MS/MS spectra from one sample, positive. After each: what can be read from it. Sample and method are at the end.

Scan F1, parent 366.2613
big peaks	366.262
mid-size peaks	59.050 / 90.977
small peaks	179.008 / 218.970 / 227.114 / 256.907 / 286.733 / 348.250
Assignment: Composition C19H37NNaO4+; not identified further. This ion alone may not settle the call. It comes off at 3.9 min.

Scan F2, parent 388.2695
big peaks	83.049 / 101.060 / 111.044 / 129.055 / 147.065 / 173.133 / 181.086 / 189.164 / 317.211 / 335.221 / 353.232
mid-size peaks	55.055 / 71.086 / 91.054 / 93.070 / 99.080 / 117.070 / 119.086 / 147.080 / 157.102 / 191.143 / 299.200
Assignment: Tentatively 6-keto-PGF1a, CCCCCC(O)C=CC1C(O)CC(O)C1CC(=O)CCCCC(=O)O (C20H34O6, [M+NH4]+). Likely class: Fatty Acyls. Estimated probability 0.60. It comes off at 3.9 min.
Fragment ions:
  55.055 C4H7+
  71.086 C5H11+
  83.049 C5H7O+
  91.054 C7H7+
  93.070 C7H9+
  99.080 C6H11O+
  101.060 C5H9O2+
  111.044 C6H7O2+
  117.070 C9H9+
  119.086 C9H11+
  129.055 C6H9O3+
  147.065 C6H11O4+
  147.080 C10H11O+
  157.102 C12H13+
  173.133 C13H17+
  181.086 C10H13O3+
  189.164 C14H21+
  191.143 C13H19O+
  299.200 C20H27O2+ loss of H11NO4
  317.211 C20H29O3+ loss of H9NO3
  335.221 C20H31O4+ loss of 2 H2O + NH3
  353.232 C20H33O5+ loss of H2O + NH3
Ranked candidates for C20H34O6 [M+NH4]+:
  6-keto-PGF1a, CCCCCC(O)C=CC1C(O)CC(O)C1CC(=O)CCCCC(=O)O: 0.60
  CCCCCC(O)C=CC1C(O)CC2OC(C(O)CCCC(=O)O)CC21: 0.05
  CCCCCC=CCC(O)C=CC(O)C1CC(O)C(CCCC(=O)O)O1: 0.04
  something else: 0.31

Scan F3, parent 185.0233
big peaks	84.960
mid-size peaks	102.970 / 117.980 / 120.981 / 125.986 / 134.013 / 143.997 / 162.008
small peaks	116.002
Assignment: Likely calcium adduct ion: CaC5H9N2O3+. Estimated probability 0.93. It comes off at 3.9 min.

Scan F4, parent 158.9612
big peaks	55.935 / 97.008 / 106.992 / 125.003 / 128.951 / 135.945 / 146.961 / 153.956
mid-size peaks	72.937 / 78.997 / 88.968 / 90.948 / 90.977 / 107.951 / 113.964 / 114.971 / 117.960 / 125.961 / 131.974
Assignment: Reads as inorganic or metal-containing ion. Estimated probability 0.80. It comes off at 3.9 min.

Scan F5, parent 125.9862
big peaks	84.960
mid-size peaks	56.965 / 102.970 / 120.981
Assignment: Likely calcium adduct ion: CaC3H4NO2+. Estimated probability 0.65. It comes off at 3.9 min.

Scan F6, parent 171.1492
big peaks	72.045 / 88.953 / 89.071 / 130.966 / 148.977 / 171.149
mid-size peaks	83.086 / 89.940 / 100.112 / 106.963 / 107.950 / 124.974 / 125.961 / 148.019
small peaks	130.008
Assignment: Likely formula C9H18N2O ([M+H]+, ion C9H19N2O+). Some main peaks are unassigned, so the spectrum may be mixed. It comes off at 3.9 min.

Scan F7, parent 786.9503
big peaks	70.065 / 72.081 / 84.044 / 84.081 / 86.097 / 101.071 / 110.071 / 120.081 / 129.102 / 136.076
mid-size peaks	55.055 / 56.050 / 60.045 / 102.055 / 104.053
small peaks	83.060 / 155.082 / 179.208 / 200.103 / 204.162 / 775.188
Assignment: By mass alone: 136.076 C8H10NO+, 129.102 C6H13N2O+, 120.081 C8H10N+, 110.071 C5H8N3+, 102.055 C4H8NO2+, 101.071 C4H9N2O+, 86.097 C5H12N+, 84.081 C5H10N+, 84.044 C4H6NO+, 72.081 C4H10N+, 70.065 C4H8N+, 60.045 C2H6NO+, 56.050 C3H6N+, 55.055 C4H7+. Commonly read as 136.076 (tyrosine immonium), 120.081 (phenylalanine immonium), 110.071 (histidine immonium), though other structures fit. It comes off at 4.0 min.

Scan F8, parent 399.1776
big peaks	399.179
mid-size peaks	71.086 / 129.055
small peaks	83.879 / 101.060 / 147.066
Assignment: Best ion formula, uncertain: C21H28NaO6+. This scan alone may not settle the call. Estimated probability 0.74. It comes off at 4.0 min.
Fragment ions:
  71.086 C5H11+
  101.060 C5H9O2+
  129.055 C6H9O3+
  147.066 C6H11O4+
  399.179 C21H28NaO6+ (precursor)
